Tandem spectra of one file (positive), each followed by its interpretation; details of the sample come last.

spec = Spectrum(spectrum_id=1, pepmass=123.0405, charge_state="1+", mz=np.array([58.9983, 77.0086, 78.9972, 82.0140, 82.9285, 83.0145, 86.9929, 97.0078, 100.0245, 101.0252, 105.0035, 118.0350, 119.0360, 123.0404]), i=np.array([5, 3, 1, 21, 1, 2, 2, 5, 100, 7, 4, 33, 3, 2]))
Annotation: Probably not a sample metabolite as such: magnesium adduct ion, MgC4H7N2O+. (p = 0.89). tR 0.2 min.

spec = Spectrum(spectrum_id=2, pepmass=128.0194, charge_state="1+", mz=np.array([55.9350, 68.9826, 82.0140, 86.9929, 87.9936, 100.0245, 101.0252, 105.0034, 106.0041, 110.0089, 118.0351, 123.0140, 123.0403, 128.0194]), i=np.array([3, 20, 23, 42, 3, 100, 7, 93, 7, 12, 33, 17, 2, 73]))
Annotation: Probably not a sample metabolite as such: magnesium adduct ion, MgC3H6NO3+. (p = 0.73). tR 0.2 min.

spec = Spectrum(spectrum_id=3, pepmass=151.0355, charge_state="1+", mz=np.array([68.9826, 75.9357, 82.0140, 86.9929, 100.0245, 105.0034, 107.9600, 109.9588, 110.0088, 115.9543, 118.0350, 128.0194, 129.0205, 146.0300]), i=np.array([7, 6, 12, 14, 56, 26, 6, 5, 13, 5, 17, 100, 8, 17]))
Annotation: Probably not a sample metabolite as such: magnesium adduct ion, MgC5H7N2O2+. (p = 0.79). tR 0.2 min.

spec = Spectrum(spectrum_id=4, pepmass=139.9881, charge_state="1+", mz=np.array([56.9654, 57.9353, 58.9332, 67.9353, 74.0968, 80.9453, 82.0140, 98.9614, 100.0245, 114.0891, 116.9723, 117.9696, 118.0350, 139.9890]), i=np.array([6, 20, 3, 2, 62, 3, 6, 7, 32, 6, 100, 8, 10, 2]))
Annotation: Likely inorganic or metal-containing ion. (p = 0.80). tR 0.2 min.

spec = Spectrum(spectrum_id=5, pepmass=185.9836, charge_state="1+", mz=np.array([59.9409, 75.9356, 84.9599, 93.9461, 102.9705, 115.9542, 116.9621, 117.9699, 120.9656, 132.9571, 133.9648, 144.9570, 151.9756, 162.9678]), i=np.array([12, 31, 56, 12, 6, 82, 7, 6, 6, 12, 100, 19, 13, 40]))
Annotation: Likely inorganic or metal-containing ion. (p = 0.80). tR 0.2 min.

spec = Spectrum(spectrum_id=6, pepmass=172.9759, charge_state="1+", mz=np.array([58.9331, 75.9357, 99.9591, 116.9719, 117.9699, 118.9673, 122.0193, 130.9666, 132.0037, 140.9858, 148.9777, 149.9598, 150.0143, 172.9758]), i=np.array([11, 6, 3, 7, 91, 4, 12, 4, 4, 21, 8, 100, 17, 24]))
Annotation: Likely inorganic or metal-containing ion. (p = 0.80). tR 0.2 min.

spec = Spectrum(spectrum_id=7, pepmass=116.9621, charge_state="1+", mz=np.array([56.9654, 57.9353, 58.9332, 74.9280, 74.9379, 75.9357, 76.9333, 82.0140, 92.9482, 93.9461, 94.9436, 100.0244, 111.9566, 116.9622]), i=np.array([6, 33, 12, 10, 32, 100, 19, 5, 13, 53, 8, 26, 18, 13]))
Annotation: Likely inorganic or metal-containing ion. (p = 0.80). tR 0.2 min.

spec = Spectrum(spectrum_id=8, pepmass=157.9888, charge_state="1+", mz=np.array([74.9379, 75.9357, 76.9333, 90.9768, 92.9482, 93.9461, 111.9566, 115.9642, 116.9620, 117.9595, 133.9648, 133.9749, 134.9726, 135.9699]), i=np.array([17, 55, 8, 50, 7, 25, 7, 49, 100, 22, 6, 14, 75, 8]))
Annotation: Likely inorganic or metal-containing ion. (p = 0.80). tR 0.2 min.

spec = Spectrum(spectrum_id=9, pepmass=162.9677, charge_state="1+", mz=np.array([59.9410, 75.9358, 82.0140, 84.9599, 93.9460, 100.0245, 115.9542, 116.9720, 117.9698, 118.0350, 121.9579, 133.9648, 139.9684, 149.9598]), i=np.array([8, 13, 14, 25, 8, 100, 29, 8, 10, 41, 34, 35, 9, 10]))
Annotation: Likely inorganic or metal-containing ion. (p = 0.80). tR 0.3 min.

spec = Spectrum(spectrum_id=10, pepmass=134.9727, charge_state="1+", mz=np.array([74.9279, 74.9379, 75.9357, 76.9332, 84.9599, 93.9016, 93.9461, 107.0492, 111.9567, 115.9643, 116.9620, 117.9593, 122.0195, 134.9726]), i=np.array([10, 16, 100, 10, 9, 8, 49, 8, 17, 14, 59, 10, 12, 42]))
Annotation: Likely inorganic or metal-containing ion. (p = 0.80). tR 0.3 min.

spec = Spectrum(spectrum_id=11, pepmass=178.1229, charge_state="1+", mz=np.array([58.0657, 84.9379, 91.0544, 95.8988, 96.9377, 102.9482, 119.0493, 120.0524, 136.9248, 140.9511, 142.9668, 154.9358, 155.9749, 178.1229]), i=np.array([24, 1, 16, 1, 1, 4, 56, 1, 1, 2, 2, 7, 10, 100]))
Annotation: Composition C11H16NO+; not identified further. A better scan would help confirm this. (p = 0.98). tR 0.3 min.
Assigned peaks: 178.1229 = C11H16NO+ precursor; 119.0493 = C8H7O+; 91.0544 = C7H7+; 58.0657 = C3H8N+
Ranked candidates for C11H16NO [M]+: trimethyl(phenacyl)azanium, C[N+](C)(C)CC(=O)c1ccccc1 20%; (3-formylphenyl)methyl-trimethylazanium, C[N+](C)(C)Cc1cccc(C=O)c1 16%; (2-formylphenyl)methyl-trimethylazanium, C[N+](C)(C)Cc1ccccc1C=O 15%; (4-formylphenyl)methyl-trimethylazanium, C[N+](C)(C)Cc1ccc(C=O)cc1 3%; something else 46%

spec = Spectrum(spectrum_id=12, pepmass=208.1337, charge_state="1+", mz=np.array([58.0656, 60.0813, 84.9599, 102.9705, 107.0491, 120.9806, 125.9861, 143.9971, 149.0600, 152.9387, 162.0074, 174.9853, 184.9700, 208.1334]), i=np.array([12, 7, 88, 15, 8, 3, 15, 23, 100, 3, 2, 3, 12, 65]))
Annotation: Ion formula probably C12H18NO2+. tR 0.3 min.

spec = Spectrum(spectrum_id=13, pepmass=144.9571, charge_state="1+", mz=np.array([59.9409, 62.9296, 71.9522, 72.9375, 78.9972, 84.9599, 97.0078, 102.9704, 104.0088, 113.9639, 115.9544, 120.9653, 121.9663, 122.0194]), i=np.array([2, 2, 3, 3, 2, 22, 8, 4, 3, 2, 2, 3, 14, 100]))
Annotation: Likely inorganic or metal-containing ion. (p = 0.80). tR 0.3 min.

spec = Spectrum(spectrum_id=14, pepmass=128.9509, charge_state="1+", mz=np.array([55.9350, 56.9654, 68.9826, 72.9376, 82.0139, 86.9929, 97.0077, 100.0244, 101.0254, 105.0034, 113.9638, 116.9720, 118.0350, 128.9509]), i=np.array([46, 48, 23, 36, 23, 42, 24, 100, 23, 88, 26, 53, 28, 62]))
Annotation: Ion formula probably C2H3Cl2O2+. A better scan would help confirm this. Much of the strong signal is not assigned to this ion. tR 0.3 min.

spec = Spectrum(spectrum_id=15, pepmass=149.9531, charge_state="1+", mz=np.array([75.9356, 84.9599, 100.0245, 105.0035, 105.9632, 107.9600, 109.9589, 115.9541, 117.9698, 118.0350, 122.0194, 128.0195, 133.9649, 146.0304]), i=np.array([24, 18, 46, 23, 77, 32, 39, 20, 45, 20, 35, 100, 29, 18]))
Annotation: Likely inorganic or metal-containing ion. A better scan would help confirm this. (p = 0.74). tR 0.3 min.

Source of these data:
MS platform: Q Exactive
Method: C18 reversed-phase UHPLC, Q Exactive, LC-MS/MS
Run type: standard
Material: six-compound sulfonamide standard mix (sulfamethizole, sulfachloropyridazine, sulfadimethoxine and others)
Data set: ONR - Primary - Standards
Repository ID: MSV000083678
